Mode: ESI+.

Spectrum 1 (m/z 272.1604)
70.065:779[C4H8N+] 71.069:25 86.096:35 127.087:999[C6H11N2O+] 128.071:35 128.090:31 155.082:355[C7H11N2O2+] 215.139:300[C10H19N2O3+ (loss of C2H3NO)] 216.142:28 255.137:21
Interpretation: Tentatively Gly-Pro-Val, CC(C)C(NC(=O)C1CCCN1C(=O)CN)C(=O)O or a related isomer (C12H21N3O4, [M+H]+). Likely class: Polypeptides. Confidence 0.68. Observed at 257 s.
Candidates for C12H21N3O4 [M+H]+, with the chance of each: Gly-Pro-Val, CC(C)C(NC(=O)C1CCCN1C(=O)CN)C(=O)O 68% | not listed 32%

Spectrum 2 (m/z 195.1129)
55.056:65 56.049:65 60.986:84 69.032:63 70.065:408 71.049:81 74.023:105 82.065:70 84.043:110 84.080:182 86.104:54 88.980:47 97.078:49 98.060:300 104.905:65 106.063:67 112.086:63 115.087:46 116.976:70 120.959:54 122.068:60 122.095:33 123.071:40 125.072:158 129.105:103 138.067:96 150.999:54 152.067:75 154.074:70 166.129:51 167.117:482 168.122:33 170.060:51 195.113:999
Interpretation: Tentative composition C10H15N2O2+. Observed at 258 s.

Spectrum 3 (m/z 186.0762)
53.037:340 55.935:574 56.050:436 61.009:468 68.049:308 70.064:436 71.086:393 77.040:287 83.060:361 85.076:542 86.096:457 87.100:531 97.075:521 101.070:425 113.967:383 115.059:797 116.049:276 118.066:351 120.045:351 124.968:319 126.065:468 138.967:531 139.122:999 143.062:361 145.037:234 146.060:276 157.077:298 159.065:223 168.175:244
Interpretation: Tentative composition C8H12NO4+. Some main peaks are unassigned, so the spectrum may be mixed. Observed at 259 s.

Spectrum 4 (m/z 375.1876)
69.070:74[C5H9+] 70.028:128 72.080:43[C4H10N+] 84.044:182[C4H6NO+] 84.080:72[C5H10N+] 86.096:999[C5H12N+] 87.099:54 94.066:52[C6H8N+] 101.071:64[C4H9N2O+] 110.071:50[C5H8N3+] 121.043:45 129.101:100[C6H13N2O+] 130.050:145[C5H8NO3+] 132.066:47[C5H10NO3+] 136.039:195[C7H6NO2+] 143.121:71 147.078:177 148.061:66[C5H10NO4+] 161.093:48[C6H13N2O3+] 183.112:120 199.070:81 200.139:138[C9H18N3O2+] 201.123:140[C9H17N2O3+] 202.127:48 203.066:61[C7H11N2O5+] 211.108:61[C10H15N2O3+] 212.104:52 215.141:42 216.097:42 226.119:45[C10H16N3O3+] 228.049:116[C7H8N4O5+•] 228.133:49 229.121:44 245.077:157[C9H13N2O6+] 262.104:100[C9H16N3O6+] 263.089:60
Interpretation: Ion C15H27N4O7+, likely [M+H]+ of C15H26N4O7; structure open. Likely class: Polypeptides. Confidence 0.95. Observed at 257 s.
Candidates for C15H26N4O7 [M+H]+, with the chance of each: Leu-Asn-Glu, CC(C)CC(N)C(=O)NC(CC(N)=O)C(=O)NC(CCC(=O)O)C(=O)O 27% | Ile-Asn-Glu, CCC(C)C(N)C(=O)NC(CC(N)=O)C(=O)NC(CCC(=O)O)C(=O)O 6% | not listed 67%

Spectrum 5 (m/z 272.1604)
70.065:999[C4H8N+] 71.067:26 127.087:434[C6H11N2O+] 128.091:39 155.081:120[C7H11N2O2+] 215.139:188[C10H19N2O3+ (loss of C2H3NO)] 216.144:29
Interpretation: Tentatively Gly-Pro-Val, CC(C)C(NC(=O)C1CCCN1C(=O)CN)C(=O)O or a related isomer (C12H21N3O4, [M+H]+). Likely class: Polypeptides. Confidence 0.66. Observed at 252 s.
Candidates for C12H21N3O4 [M+H]+, with the chance of each: Gly-Pro-Val, CC(C)C(NC(=O)C1CCCN1C(=O)CN)C(=O)O 66% | not listed 34%

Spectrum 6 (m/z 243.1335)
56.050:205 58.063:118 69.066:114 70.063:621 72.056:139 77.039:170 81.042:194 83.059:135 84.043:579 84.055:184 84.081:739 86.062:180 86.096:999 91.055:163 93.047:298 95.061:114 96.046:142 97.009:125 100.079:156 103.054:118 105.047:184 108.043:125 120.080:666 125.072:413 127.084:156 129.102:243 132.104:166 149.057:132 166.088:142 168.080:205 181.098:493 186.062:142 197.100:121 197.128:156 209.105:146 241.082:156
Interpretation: Tentative composition C11H19N2O4+. Observed at 253 s.

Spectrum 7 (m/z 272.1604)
70.065:861[C4H8N+] 71.068:45 72.080:39 127.087:999[C6H11N2O+] 128.071:25 128.091:28 155.082:320[C7H11N2O2+] 156.085:25 215.140:305[C10H19N2O3+ (loss of C2H3NO)]
Interpretation: Tentatively Gly-Pro-Val, CC(C)C(NC(=O)C1CCCN1C(=O)CN)C(=O)O or a related isomer (C12H21N3O4, [M+H]+). Likely class: Polypeptides. Confidence 0.68. Observed at 258 s.
Candidates for C12H21N3O4 [M+H]+, with the chance of each: Gly-Pro-Val, CC(C)C(NC(=O)C1CCCN1C(=O)CN)C(=O)O 68% | not listed 32%

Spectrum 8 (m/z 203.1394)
60.037:63 66.034:52[C4H4N+] 70.065:229[C4H8N+] 77.038:114[C6H5+] 79.053:51 83.019:22 86.096:999[C5H12N+] 87.098:43 104.054:50 105.045:36 105.055:72[C4H9O3+ (loss of C5H10N2)] 106.069:58 117.057:47 121.076:125[C7H9N2+ (loss of C2H10O3)] 128.050:26 130.039:83 130.066:59 132.102:395[C6H14NO2+ (loss of C3H5NO)] 133.075:52[C8H9N2+ (loss of CH10O3)] 133.108:39 148.087:41 155.080:51 157.079:62 157.138:29 167.065:61 170.044:28 175.051:40 185.071:725 186.072:44
Interpretation: Ion C9H19N2O3+, likely [M+H]+ of C9H18N2O3; structure open. Likely class: Carboxylic acids and derivatives. Confidence 0.90. Observed at 259 s.
Candidates for C9H18N2O3 [M+H]+, with the chance of each: Ala-Leu, CC(C)CC(NC(=O)C(C)N)C(=O)O 26% | Ala-Ile, CCC(C)C(NC(=O)C(C)N)C(=O)O 12% | H-Beta-Ala-Leu-OH, CC(C)CC(NC(=O)CCN)C(=O)O 10% | not listed 52%

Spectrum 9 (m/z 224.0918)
65.037:50 70.064:81 72.106:55 78.032:47 79.054:269[C6H7+] 84.080:81 86.096:62 91.055:230[C7H7+] 93.008:66 101.107:36 103.053:126 105.043:97 105.072:160 108.052:44 110.036:66 110.059:47[C6H8NO+] 115.055:109[C9H7+] 117.058:161[C8H7N+•] 118.063:39 120.065:62 129.103:54 131.072:47 132.081:893[C9H10N+ (loss of C2H4O4)] 133.086:89 134.033:59 135.030:155 136.050:44 136.932:47 139.087:55 143.090:69 154.061:56 159.944:51 161.097:52 178.073:999 178.086:658[C10H12NO2+ (loss of CH2O2)] 179.072:89
Interpretation: Ion C11H14NO4+, likely [M+H]+ of C11H13NO4; structure open. Confidence 0.79. Observed at 260 s.

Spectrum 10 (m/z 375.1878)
57.033:45[C3H5O+] 60.044:76[C2H6NO+] 69.071:89[C5H9+] 70.065:48[C4H8N+] 72.081:74[C4H10N+] 84.044:180[C4H6NO+] 85.077:43[C4H9N2+] 86.096:999[C5H12N+] 87.055:71[C3H7N2O+] 102.055:81[C4H8NO2+] 114.022:47 129.100:57 130.049:114[C5H8NO3+] 132.084:43 132.123:43 136.040:137[C7H6NO2+] 139.053:71 141.101:42 143.117:51[C7H15N2O+] 147.077:179[C5H11N2O3+] 171.075:43 181.096:61 183.117:72 185.057:48 187.070:57 200.139:59[C9H18N3O2+] 201.124:103[C9H17N2O3+] 203.066:65[C7H11N2O5+] 228.051:62[C9H10NO6+] 228.135:92[C10H18N3O3+] 229.121:58 242.116:63 245.078:291[C9H13N2O6+] 262.103:116[C9H16N3O6+] 271.135:61 285.165:43
Interpretation: Ion C15H27N4O7+, likely [M+H]+ of C15H26N4O7; structure open. Likely class: Polypeptides. Confidence 0.95. Observed at 256 s.
Candidates for C15H26N4O7 [M+H]+, with the chance of each: Leu-Asn-Glu, CC(C)CC(N)C(=O)NC(CC(N)=O)C(=O)NC(CCC(=O)O)C(=O)O 27% | Ile-Asn-Glu, CCC(C)C(N)C(=O)NC(CC(N)=O)C(=O)NC(CCC(=O)O)C(=O)O 6% | not listed 67%

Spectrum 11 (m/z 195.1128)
55.053:135[C4H7+] 67.923:76 67.935:62 70.066:705[C4H8N+] 74.023:406[C2H4NO2+] 74.060:56[C3H8NO+] 75.056:56[C2H7N2O+] 77.037:147 82.049:48 82.064:121[C5H8N+] 84.081:110[C5H10N+] 85.084:73 86.095:116 98.059:220[C5H8NO+ (loss of C5H7NO)] 105.034:392[C7H5O+ (loss of C3H10N2O)] 106.037:104 120.951:90 121.065:96[C8H9O+ (loss of C2H6N2O)] 125.071:556[C6H9N2O+ (loss of C4H6O)] 129.108:73 132.081:73[C9H10N+ (loss of CH5NO2)] 134.064:102 138.066:71 148.084:96 149.078:82 152.108:82 153.065:102 155.084:87 167.084:87 167.117:299[C9H15N2O+ (loss of CO)] 179.096:220 180.099:93 193.094:104 195.113:999[C10H15N2O2+ (precursor)]
Interpretation: Ion C10H15N2O2+, likely [M+H]+ of C10H14N2O2; structure open. Confidence 0.83. Observed at 258 s.
Candidates for C10H14N2O2 [M+H]+, with the chance of each: O=C1C2CCCN2C(=O)C2CCCN12 38% | 3,6-dicyclopropylpiperazine-2,5-dione, O=C1NC(C2CC2)C(=O)NC1C1CC1 3% | not listed 59%

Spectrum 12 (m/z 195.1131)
53.039:112[C4H5+] 60.986:52 68.049:56[C4H6N+] 69.057:72 70.064:452[C4H8N+] 71.065:47 74.024:263[C2H4NO2+] 74.059:108 75.026:47 80.051:53 84.046:98 84.081:113[C5H10N+] 89.059:43 94.066:76[C6H8N+] 98.061:208[C5H8NO+ (loss of C5H7NO)] 98.078:59 99.069:92 105.035:116 107.050:39[C7H7O+ (loss of C3H8N2O)] 110.059:62[C6H8NO+ (loss of C4H7NO)] 110.069:33 112.087:80 121.066:207 122.070:112 122.094:50 124.111:29 125.070:263[C6H9N2O+ (loss of C4H6O)] 130.084:70 138.067:164[C8H10O2+•] 148.074:65 150.056:52 154.066:56 159.092:40[C10H11N2+ (loss of 2 H2O)] 165.064:43 167.118:426[C9H15N2O+ (loss of CO)] 195.113:999[C10H15N2O2+ (precursor)]
Interpretation: Tentative composition C10H15N2O2+. Confidence 0.83. Observed at 257 s.
Candidates for C10H14N2O2 [M+H]+, with the chance of each: O=C1C2CCCN2C(=O)C2CCCN12 14% | O=C1NC2(CC2)C(=O)N2CCCCC12 3% | not listed 83%

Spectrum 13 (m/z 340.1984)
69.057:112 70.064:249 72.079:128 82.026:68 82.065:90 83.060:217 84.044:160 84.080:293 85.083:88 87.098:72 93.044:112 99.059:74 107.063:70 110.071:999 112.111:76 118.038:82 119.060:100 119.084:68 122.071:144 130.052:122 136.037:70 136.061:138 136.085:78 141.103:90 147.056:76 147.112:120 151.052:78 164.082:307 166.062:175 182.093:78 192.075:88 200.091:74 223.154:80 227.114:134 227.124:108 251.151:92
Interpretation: Small ions: 147.112 C6H15N2O2+, 141.103 C7H13N2O+, 122.071 C6H8N3+, 110.071 C5H8N3+, 93.044 C5H5N2+, 84.080 C5H10N+, 84.044 C4H6NO+, 83.060 C4H7N2+, 82.065 C5H8N+. Commonly read as 110.071 (histidine immonium), 84.080 (lysine or pipecolate immonium), 84.044 (glutamate or glutamine fragment), though other structures fit. Candidate ion formulas, none certain: C15H26N5O4+ (78% of fragment height). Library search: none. Observed at 258 s.

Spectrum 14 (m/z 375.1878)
56.049:92[C3H6N+] 69.071:49[C5H9+] 70.064:65 72.080:78[C4H10N+] 83.060:50[C4H7N2+] 84.044:358[C4H6NO+] 84.080:62[C5H10N+] 86.096:999[C5H12N+] 87.100:82 88.039:70[C3H6NO2+] 95.974:50 102.054:87 104.055:52 127.051:61[C5H7N2O2+] 129.103:59[C6H13N2O+] 130.049:221 130.091:50 136.040:108[C7H6NO2+] 147.076:221[C5H11N2O3+] 147.110:52 148.061:95[C5H10NO4+] 155.099:56 171.076:67[C7H11N2O3+] 183.113:137[C9H15N2O2+] 185.054:108 187.071:64[C7H11N2O4+] 188.112:62 189.124:74[C8H17N2O3+] 200.140:127[C9H18N3O2+] 201.125:136 203.068:56 228.053:86 228.133:126[C10H18N3O3+] 230.140:56 245.080:102 262.104:318[C9H16N3O6+]
Interpretation: Ion C15H27N4O7+, likely [M+H]+ of C15H26N4O7; structure open. Likely class: Polypeptides. Confidence 0.95. Observed at 255 s.
Candidates for C15H26N4O7 [M+H]+, with the chance of each: Leu-Asn-Glu, CC(C)CC(N)C(=O)NC(CC(N)=O)C(=O)NC(CCC(=O)O)C(=O)O 27% | Ile-Asn-Glu, CCC(C)C(N)C(=O)NC(CC(N)=O)C(=O)NC(CCC(=O)O)C(=O)O 6% | not listed 67%

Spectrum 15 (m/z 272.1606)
70.065:951[C4H8N+] 71.068:39 72.081:31 127.087:999[C6H11N2O+] 128.071:24 128.090:40 155.082:394[C7H11N2O2+] 156.085:25 215.139:306[C10H19N2O3+ (loss of C2H3NO)] 216.143:34 255.134:24
Interpretation: Tentatively Gly-Pro-Val, CC(C)C(NC(=O)C1CCCN1C(=O)CN)C(=O)O or a related isomer (C12H21N3O4, [M+H]+). Likely class: Polypeptides. Confidence 0.68. Observed at 258 s.
Candidates for C12H21N3O4 [M+H]+, with the chance of each: Gly-Pro-Val, CC(C)C(NC(=O)C1CCCN1C(=O)CN)C(=O)O 68% | not listed 32%

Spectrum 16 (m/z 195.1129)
69.070:92[C5H9+] 70.064:205[C4H8N+] 71.067:46 72.079:30 74.023:71[C2H4NO2+] 74.060:45[C3H8NO+] 83.069:25 84.043:148 84.081:146[C5H10N+] 85.028:37[C4H5O2+] 85.041:32 86.096:64[C5H12N+] 89.061:52 97.044:41 98.061:86[C5H8NO+ (loss of C5H7NO)] 98.083:26 99.005:51 105.033:116[C7H5O+ (loss of C3H10N2O)] 110.059:28[C6H8NO+ (loss of C4H7NO)] 111.058:39 112.088:39 120.079:57 121.066:89[C8H9O+ (loss of C2H6N2O)] 125.071:178[C6H9N2O+ (loss of C4H6O)] 130.087:53[C6H12NO2+ (loss of C4H3N)] 137.072:27[C7H9N2O+ (loss of C3H6O)] 138.068:37[C8H10O2+•] 150.964:43 152.143:38 154.074:53[C7H10N2O2+•] 166.084:34 167.120:133 179.098:40 186.107:38 188.033:52 195.113:999[C10H15N2O2+ (precursor)]
Interpretation: Ion C10H15N2O2+, likely [M+H]+ of C10H14N2O2; structure open. Confidence 0.81. Observed at 259 s.
Candidates for C10H14N2O2 [M+H]+, with the chance of each: O=C1C2CCCN2C(=O)C2CCCN12 31% | not listed 69%

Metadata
Sample origin: Pseudomonas aeruginosa
Mass spectrometer: timsTOF Pro
Study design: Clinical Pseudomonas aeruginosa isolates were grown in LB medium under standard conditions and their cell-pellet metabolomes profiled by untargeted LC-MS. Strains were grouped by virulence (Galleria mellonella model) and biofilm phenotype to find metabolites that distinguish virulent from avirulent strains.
Sample: material: bacterial cell pellet; strain: isolate CH2682; medium: LB medium; extract: methanol; time: grown to OD600 about 2; method: reversed-phase C18 LC-MS, ESI positive, timsTOF Pro
Data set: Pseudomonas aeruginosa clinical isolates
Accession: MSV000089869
